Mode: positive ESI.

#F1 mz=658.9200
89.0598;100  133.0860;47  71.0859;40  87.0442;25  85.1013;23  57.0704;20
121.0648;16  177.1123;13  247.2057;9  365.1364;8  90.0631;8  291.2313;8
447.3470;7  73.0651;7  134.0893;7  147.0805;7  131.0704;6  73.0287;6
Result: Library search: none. No confident formula. Low-mass fragments fit 89.0598 C4H9O2+, 87.0442 C4H7O2+, 85.1013 C6H13+, 73.0651 C4H9O+, 73.0287 C3H5O2+, 71.0859 C5H11+, 57.0704 C4H9+. It comes off at 259 s.

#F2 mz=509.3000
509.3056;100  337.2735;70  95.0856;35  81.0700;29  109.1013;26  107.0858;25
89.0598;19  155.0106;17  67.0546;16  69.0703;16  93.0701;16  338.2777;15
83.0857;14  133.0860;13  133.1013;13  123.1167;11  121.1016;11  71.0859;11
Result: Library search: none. No confident formula. Low-mass fragments fit 133.1013 C10H13+, 123.1167 C9H15+, 121.1016 C9H13+, 109.1013 C8H13+, 107.0858 C8H11+, 95.0856 C7H11+, 93.0701 C7H9+, 89.0598 C4H9O2+, 83.0857 C6H11+, 81.0700 C6H9+, 71.0859 C5H11+, 69.0703 C5H9+, 67.0546 C5H7+. It comes off at 249 s.

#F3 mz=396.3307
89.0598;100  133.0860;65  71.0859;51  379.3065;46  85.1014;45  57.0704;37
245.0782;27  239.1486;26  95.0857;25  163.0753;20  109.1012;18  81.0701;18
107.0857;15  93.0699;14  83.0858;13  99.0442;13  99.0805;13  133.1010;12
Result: Tentatively 2-[2-[2-[2-(2-decoxyethoxy)ethoxy]ethoxy]ethoxy]ethanol, CCCCCCCCCCOCCOCCOCCOCCOCCO or a related isomer (C20H42O6, [M+NH4]+). It comes off at 242 s.
Fragment ions: 57.0704 C4H9+ | 71.0859 C5H11+ | 81.0701 C6H9+ | 83.0858 C6H11+ | 85.1014 C6H13+ | 89.0598 C4H9O2+ | 93.0699 C7H9+ | 95.0857 C7H11+ | 99.0442 C5H7O2+ | 99.0805 C6H11O+ | 107.0857 C8H11+ | 109.1012 C8H13+ | 133.0860 C6H13O3+ | 133.1010 C10H13+ | 239.1486 C10H23O6+ | 379.3065 C20H43O6+ loss of NH3
Possible structures for C20H42O6 [M+NH4]+ (probability): 2-[2-[2-[2-(2-decoxyethoxy)ethoxy]ethoxy]ethoxy]ethanol, CCCCCCCCCCOCCOCCOCCOCCOCCO (0.42) | CCCCCCC(C)CCOCCOCCOCCOCCOCCO (0.03) | none of these (0.55)

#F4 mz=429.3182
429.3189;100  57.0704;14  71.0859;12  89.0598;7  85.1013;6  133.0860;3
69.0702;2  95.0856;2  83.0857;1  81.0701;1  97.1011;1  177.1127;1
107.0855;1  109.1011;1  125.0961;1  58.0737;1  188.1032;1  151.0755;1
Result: Tentatively Laureth-5, CCCCCCCCCCCCOCCOCCOCCOCCOCCO or a related isomer (C22H46O6, [M+Na]+). This ion alone may not settle the call. It comes off at 268 s.
Fragment ions: 57.0704 C4H9+ | 69.0702 C5H9+ | 71.0859 C5H11+ | 81.0701 C6H9+ | 83.0857 C6H11+ | 85.1013 C6H13+ | 95.0856 C7H11+ | 97.1011 C7H13+ | 107.0855 C8H11+ | 109.1011 C8H13+ | 125.0961 C8H13O+ | 151.0755 C9H11O2+ | 429.3189 precursor

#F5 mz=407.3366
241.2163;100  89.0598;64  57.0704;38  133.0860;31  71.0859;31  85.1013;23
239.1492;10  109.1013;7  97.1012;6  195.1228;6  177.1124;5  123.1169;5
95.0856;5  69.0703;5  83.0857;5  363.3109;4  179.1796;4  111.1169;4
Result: Composition C22H47O6+; not identified further. Class: Organooxygen compounds. It comes off at 267 s.
Fragment ions: 57.0704 C4H9+ | 69.0703 C5H9+ | 71.0859 C5H11+ | 83.0857 C6H11+ | 85.1013 C6H13+ | 95.0856 C7H11+ | 97.1012 C7H13+ | 109.1013 C8H13+ | 123.1169 C9H15+ | 179.1796 C13H23+ | 195.1228 C8H19O5+ | 239.1492 C10H23O6+ | 363.3109 C20H43O5+ loss of C2H4O

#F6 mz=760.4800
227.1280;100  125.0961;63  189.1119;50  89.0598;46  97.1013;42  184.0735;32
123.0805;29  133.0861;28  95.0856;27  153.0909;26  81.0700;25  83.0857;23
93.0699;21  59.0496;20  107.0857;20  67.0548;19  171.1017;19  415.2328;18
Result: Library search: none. No confident formula. Low-mass fragments fit 107.0857 C8H11+, 97.1013 C7H13+, 95.0856 C7H11+, 93.0699 C7H9+, 89.0598 C4H9O2+, 83.0857 C6H11+, 81.0700 C6H9+, 67.0548 C5H7+, 59.0496 C3H7O+. It comes off at 246 s.

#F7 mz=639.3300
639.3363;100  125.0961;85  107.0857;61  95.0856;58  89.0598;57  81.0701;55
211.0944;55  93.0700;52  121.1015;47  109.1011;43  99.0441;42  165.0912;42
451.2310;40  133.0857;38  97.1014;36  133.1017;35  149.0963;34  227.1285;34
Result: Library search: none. No confident formula. Low-mass fragments fit 133.1017 C10H13+, 121.1015 C9H13+, 109.1011 C8H13+, 107.0857 C8H11+, 97.1014 C7H13+, 95.0856 C7H11+, 93.0700 C7H9+, 89.0598 C4H9O2+, 81.0701 C6H9+. It comes off at 227 s.

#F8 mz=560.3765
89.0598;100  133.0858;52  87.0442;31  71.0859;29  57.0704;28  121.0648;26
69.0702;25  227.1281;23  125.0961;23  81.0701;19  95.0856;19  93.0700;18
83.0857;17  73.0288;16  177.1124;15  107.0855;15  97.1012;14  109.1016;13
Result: Tentative composition C29H54NO9+. This scan alone may not settle the call. It comes off at 249 s.
Fragment ions: 57.0704 C4H9+ | 69.0702 C5H9+ | 71.0859 C5H11+ | 73.0288 C3H5O2+ | 81.0701 C6H9+ | 83.0857 C6H11+ | 87.0442 C4H7O2+ | 89.0598 C4H9O2+ | 93.0700 C7H9+ | 95.0856 C7H11+ | 97.1012 C7H13+ | 107.0855 C8H11+ | 109.1016 C8H13+ | 121.0648 C8H9O+ | 125.0961 C8H13O+ | 133.0858 C6H13O3+ | 177.1124 C8H17O4+ | 227.1281 C12H19O4+

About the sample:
Species: Homo sapiens
MS platform: Q Exactive
Run details: time: day 2; method: C18 reverse phase, positive ESI, Q Exactive; material: feces; extract: ethanol-water (9:1)
